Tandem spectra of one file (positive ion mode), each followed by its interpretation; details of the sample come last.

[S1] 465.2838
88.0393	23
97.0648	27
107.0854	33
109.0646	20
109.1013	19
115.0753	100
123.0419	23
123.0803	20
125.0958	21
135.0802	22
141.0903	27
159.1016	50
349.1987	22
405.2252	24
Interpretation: Small ions: 159.1016 C8H15O3+, 115.0753 C6H11O2+, 107.0854 C8H11+, 97.0648 C6H9O+, 88.0393 C3H6NO2+. Formula: undetermined. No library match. Retention time: 4.4 min.

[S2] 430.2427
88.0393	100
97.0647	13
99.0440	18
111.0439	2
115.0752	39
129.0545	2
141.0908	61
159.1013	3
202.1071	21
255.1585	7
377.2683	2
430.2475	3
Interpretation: Formula candidates: C21H36NO8+, score 0.73. If C21H36NO8+: fragments: 202.1071 C9H16NO4+, 141.0908 C8H13O2+, 115.0752 C6H11O2+. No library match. Retention time: 4.4 min.

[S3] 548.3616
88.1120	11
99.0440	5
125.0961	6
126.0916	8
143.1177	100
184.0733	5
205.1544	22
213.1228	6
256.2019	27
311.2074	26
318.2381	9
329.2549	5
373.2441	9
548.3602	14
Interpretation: Small ions: 143.1177 C7H15N2O+, 126.0916 C7H12NO+, 125.0961 C8H13O+, 88.1120 C5H14N+. Formula: undetermined. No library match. Retention time: 4.5 min.

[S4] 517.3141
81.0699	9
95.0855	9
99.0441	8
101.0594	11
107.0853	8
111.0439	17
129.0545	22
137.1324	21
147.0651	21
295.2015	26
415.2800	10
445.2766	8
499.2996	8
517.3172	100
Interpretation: Small ions: 147.0651 C6H11O4+, 137.1324 C10H17+, 129.0545 C6H9O3+, 111.0439 C6H7O2+, 101.0594 C5H9O2+. Formula: undetermined. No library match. Retention time: 4.5 min.

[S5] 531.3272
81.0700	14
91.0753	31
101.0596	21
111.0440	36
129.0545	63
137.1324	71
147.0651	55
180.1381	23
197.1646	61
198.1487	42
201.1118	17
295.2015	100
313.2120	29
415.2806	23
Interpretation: Ion formula probably C26H47N2O9+. Retention time: 4.5 min.

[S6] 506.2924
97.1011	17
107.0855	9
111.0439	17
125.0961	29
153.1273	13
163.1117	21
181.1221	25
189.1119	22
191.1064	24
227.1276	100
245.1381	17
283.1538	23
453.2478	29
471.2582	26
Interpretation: Small ions: 163.1117 C11H15O+, 153.1273 C10H17O+, 125.0961 C8H13O+, 111.0439 C6H7O2+, 97.1011 C7H13+. Formula: undetermined. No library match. Retention time: 4.4 min.

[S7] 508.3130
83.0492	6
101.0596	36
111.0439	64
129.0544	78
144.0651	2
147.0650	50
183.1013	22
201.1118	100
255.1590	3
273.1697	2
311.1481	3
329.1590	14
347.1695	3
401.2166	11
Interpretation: Assigned ions: 201.1118 C10H17O4+, 129.0544 C6H9O3+, 111.0439 C6H7O2+. Likely O=C(CCCCC(=O)OCCCCOC(=O)CCCCC(=O)OCCCCO)OCCCCO (C24H42O10, [M+NH4]+). Retention time: 4.4 min.
Candidates for C24H42O10 [M+NH4]+, with the chance of each: O=C(CCCCC(=O)OCCCCOC(=O)CCCCC(=O)OCCCCO)OCCCCO 0.78 | other 0.22

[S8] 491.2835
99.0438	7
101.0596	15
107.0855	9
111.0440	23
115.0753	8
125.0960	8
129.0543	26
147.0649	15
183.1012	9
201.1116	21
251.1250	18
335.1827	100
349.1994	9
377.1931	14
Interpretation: Ion formula probably C24H43O10+. This scan alone may not settle the call. Retention time: 4.4 min.

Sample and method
Source given for the study: Homo sapiens
Mass spectrometer: Q Exactive
Study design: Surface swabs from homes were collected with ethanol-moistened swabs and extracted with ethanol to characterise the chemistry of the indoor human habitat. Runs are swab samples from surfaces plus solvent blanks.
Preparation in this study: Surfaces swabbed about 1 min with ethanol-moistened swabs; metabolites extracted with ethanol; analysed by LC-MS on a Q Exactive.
Setting: house
Material: surface swab
Extract: ethanol
Title: Homechem LCMS data
Keywords: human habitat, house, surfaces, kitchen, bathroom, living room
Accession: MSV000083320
